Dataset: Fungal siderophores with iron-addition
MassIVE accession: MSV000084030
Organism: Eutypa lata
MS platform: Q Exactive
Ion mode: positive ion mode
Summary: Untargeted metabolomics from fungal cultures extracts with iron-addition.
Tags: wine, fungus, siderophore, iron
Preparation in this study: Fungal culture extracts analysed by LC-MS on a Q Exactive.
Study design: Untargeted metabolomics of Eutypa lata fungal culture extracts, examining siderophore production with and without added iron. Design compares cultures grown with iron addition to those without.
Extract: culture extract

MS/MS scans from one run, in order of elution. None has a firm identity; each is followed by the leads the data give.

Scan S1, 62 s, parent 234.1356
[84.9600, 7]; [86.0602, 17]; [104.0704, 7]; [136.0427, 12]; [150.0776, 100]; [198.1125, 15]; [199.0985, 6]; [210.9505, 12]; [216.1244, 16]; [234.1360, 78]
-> Best ion formula, uncertain: C11H16N5O+. This spectrum alone may not be enough to confirm it.
Ranked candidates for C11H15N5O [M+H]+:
- 2-methyl-4-[(9-methylpurin-6-yl)amino]but-2-en-1-ol, CC(=CCNc1ncnc2c1ncn2C)CO, p=20%
- 2-methyl-4-[(7-methylpurin-6-yl)amino]but-2-en-1-ol, CC(=CCNc1ncnc2ncn(C)c12)CO, p=3%
- something else, p=77%

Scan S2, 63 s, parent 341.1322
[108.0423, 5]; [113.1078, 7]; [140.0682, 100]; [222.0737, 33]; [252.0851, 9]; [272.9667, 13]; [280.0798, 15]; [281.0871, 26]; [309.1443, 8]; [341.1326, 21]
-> Best ion formula, uncertain: C13H22N2NaO7+. Another ion of the same compound would help confirm this.

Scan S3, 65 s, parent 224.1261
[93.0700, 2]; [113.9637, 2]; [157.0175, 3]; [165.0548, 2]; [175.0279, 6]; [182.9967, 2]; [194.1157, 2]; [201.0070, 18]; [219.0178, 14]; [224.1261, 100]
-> Composition C10H19NNaO3+; not identified further. Another ion of the same compound would help confirm this.
